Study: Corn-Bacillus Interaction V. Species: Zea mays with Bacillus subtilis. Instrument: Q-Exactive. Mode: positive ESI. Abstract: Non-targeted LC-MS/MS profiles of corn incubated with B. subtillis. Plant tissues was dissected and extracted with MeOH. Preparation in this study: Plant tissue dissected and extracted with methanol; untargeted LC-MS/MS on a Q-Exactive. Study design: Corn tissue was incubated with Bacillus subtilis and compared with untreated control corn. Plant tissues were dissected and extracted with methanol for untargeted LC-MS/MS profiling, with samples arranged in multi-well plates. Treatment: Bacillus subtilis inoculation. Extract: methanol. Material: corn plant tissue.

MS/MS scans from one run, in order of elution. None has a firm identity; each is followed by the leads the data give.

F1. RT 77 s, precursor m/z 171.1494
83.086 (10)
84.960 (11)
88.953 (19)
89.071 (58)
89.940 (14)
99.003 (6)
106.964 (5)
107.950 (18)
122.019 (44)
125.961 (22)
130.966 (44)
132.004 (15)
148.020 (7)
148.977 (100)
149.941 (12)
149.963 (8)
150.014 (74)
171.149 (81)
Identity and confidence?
Tentative composition C9H19N2O+. This scan alone may not settle the call. Much of the strong signal is not assigned to this ion.

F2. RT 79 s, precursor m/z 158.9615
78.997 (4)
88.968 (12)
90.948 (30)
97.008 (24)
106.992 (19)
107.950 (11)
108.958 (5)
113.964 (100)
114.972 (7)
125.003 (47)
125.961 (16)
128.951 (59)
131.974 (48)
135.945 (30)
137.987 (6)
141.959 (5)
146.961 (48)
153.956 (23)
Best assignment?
Reads as inorganic or metal-containing ion. (p = 0.80)

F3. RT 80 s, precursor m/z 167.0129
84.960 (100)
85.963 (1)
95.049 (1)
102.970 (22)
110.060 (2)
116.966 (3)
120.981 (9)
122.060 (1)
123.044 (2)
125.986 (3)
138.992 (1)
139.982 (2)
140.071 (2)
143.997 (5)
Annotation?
Reads as calcium adduct ion (CaC5H7N2O2+). (p = 0.89)

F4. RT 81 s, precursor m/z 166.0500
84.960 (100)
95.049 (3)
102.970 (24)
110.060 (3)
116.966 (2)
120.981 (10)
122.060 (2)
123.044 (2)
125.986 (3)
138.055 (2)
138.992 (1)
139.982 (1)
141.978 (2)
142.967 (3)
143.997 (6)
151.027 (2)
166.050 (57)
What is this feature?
Reads as calcium adduct ion (CaC2H12N3O3+). (p = 0.59)

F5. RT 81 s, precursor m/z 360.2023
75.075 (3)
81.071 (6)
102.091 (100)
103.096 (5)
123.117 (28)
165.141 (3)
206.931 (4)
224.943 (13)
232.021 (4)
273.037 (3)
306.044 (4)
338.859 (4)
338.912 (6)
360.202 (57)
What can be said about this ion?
Tentative composition C17H30NO7+. This scan alone may not settle the call. (p = 0.79)

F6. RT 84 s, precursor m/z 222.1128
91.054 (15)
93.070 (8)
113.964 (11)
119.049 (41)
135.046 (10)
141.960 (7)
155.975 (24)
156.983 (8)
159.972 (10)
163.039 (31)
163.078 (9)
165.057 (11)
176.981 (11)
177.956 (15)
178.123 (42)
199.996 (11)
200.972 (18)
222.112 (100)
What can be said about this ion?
The ion is C12H16NO3+.

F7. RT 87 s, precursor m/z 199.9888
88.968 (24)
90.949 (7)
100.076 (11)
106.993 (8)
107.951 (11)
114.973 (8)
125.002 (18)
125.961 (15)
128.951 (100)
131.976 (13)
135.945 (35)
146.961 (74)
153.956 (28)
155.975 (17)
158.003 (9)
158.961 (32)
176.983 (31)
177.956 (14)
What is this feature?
Reads as inorganic or metal-containing ion. (p = 0.80)

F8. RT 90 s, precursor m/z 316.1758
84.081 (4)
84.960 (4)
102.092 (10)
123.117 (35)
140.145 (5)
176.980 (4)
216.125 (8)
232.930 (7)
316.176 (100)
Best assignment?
Tentative composition C15H26NO6+. This scan alone may not settle the call. (p = 0.79).
Candidates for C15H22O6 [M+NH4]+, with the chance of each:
- 2-(hydroxymethyl)-6-(4-propylphenoxy)oxane-3,4,5-triol, CCCc1ccc(OC2OC(CO)C(O)C(O)C2O)cc1, p=14%
- Phenethyl 4'-O-methylglucoside, COC1C(CO)OC(OCCc2ccccc2)C(O)C1O, p=4%
- 3-Phenylpropyl beta-glucopyranoside, OCC1OC(OCCCc2ccccc2)C(O)C(O)C1O, p=4%
- none of these, p=78%

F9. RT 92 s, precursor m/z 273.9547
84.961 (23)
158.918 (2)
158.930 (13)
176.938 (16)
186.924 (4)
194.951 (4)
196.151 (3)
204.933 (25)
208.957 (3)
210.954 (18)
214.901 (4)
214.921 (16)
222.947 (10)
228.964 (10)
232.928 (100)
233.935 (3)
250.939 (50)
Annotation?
Reads as inorganic or metal-containing ion. (p = 0.80)

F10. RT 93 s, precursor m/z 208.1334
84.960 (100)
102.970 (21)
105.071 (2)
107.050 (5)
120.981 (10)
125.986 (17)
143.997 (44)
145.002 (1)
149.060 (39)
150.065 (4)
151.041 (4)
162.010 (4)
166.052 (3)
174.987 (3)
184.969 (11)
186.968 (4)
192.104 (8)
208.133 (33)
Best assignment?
Tentative composition C12H18NO2+. Much of the strong signal is not assigned to this ion.

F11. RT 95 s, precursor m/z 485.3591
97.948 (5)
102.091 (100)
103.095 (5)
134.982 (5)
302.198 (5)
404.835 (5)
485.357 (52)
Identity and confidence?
[M+H]+ of C26H48N2O6; best candidate, uncertain: CC1(C)CC(OC(=O)CCC(=O)OC2CC(C)(C)N(CCO)C(C)(C)C2)CC(C)(C)N1CCO. This scan alone may not settle the call. (p = 0.58).
Candidates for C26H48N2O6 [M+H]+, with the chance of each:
- CC1(C)CC(OC(=O)CCC(=O)OC2CC(C)(C)N(CCO)C(C)(C)C2)CC(C)(C)N1CCO, p=58%
- CCON1C(C)(C)CC(OC(=O)CCC(=O)OC2CC(C)(C)N(OCC)C(C)(C)C2)CC1(C)C, p=4%
- none of these, p=38%

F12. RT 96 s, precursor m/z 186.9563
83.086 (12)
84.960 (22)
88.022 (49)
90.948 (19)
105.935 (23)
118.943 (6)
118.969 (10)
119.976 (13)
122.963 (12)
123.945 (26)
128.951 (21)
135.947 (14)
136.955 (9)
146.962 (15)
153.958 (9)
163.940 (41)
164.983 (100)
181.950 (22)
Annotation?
Reads as inorganic or metal-containing ion. (p = 0.80)

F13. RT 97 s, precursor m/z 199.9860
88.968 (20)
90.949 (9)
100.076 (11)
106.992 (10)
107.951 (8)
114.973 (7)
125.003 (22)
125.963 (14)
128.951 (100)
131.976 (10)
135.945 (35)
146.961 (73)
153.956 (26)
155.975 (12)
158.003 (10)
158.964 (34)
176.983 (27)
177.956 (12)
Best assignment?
Reads as inorganic or metal-containing ion. (p = 0.80)

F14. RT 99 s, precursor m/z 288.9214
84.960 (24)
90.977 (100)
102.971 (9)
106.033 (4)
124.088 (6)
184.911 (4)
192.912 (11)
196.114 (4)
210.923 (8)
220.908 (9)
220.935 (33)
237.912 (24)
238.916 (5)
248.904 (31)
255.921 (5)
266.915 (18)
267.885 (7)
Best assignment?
Reads as inorganic or metal-containing ion. (p = 0.80)

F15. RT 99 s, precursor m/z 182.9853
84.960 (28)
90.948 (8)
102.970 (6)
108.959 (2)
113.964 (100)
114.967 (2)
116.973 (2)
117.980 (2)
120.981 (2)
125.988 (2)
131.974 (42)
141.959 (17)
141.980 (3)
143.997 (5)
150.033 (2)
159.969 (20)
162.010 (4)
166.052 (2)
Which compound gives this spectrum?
Reads as inorganic or metal-containing ion. (p = 0.80)

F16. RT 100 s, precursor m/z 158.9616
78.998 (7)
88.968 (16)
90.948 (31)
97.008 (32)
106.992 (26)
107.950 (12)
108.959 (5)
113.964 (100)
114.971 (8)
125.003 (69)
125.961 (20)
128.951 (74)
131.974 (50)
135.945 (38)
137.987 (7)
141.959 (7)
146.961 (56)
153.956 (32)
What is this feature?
Reads as inorganic or metal-containing ion. (p = 0.80)

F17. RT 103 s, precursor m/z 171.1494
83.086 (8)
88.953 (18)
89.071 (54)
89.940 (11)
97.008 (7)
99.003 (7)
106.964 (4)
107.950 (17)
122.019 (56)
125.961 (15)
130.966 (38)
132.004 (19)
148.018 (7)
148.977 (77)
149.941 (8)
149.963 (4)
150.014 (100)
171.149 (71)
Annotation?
Tentative composition C9H19N2O+. The call may need more than this one scan. Much of the strong signal is not assigned to this ion.

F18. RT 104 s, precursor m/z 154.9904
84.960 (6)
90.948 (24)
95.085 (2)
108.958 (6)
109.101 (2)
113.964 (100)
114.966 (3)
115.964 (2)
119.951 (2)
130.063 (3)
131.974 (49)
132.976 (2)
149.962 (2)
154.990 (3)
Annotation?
Reads as inorganic or metal-containing ion. (p = 0.80)

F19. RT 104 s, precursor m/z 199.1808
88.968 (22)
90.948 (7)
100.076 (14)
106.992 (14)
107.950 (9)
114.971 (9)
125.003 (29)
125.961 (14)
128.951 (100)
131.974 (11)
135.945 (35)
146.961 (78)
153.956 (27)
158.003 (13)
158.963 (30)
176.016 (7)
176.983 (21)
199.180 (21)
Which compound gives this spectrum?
Tentative composition C11H23N2O+. The call may need more than this one scan. Much of the strong signal is not assigned to this ion.

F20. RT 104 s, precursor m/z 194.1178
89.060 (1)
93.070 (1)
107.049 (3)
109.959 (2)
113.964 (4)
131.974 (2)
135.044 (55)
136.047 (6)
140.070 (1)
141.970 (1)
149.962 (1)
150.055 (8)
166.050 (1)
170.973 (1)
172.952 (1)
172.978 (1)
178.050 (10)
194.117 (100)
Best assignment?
Fragments: 150.055 C8H8NO2+, 135.044 C8H7O2+. Likely formula C11H15NO2 ([M+H]+, ion C11H16NO2+). (p = 0.73)

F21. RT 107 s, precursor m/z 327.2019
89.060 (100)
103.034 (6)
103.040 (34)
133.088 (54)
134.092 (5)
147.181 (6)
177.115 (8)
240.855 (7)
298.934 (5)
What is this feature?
C14H30O8, seen as [M+H]+; assigned to heptaethylene glycol, OCCOCCOCCOCCOCCOCCOCCO. Likely class: Organooxygen compounds. This scan alone may not settle the call. (p = 0.92).
Candidates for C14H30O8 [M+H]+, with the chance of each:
- heptaethylene glycol, OCCOCCOCCOCCOCCOCCOCCO, p=92%
- none of these, p=8%

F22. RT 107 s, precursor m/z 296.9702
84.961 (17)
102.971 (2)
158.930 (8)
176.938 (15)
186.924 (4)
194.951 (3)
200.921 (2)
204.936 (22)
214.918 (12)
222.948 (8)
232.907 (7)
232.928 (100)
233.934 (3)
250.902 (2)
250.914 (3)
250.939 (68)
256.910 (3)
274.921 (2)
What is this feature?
Reads as inorganic or metal-containing ion. (p = 0.80)

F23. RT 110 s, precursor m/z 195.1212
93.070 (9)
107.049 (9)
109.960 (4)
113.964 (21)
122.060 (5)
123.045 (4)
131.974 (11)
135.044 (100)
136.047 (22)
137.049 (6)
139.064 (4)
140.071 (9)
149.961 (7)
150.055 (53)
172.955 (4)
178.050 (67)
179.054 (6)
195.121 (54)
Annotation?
The ion is C11H16NO2+. What was isolated is the M+1 isotope of that ion. (p = 0.96)

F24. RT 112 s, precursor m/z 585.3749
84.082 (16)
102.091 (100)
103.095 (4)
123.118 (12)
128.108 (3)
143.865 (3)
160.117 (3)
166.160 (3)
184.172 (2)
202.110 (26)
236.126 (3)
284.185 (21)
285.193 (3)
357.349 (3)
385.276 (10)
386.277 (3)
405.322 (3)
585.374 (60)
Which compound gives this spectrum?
Tentative composition C30H53N2O9+. (p = 0.69).
Candidates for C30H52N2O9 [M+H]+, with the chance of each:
- CC1(C)CC(OC(=O)CCC(=O)OC2CC(C)(C)N(CCOC(=O)CCC(=O)O)C(C)(C)C2)CC(C)(C)N1CCO (in silico), p=10%
- none of these, p=90%

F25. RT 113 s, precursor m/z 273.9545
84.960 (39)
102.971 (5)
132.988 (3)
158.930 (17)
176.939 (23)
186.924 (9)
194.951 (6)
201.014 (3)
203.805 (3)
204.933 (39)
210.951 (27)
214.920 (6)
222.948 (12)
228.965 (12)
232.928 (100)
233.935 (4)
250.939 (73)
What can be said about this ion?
Reads as inorganic or metal-containing ion. (p = 0.80)
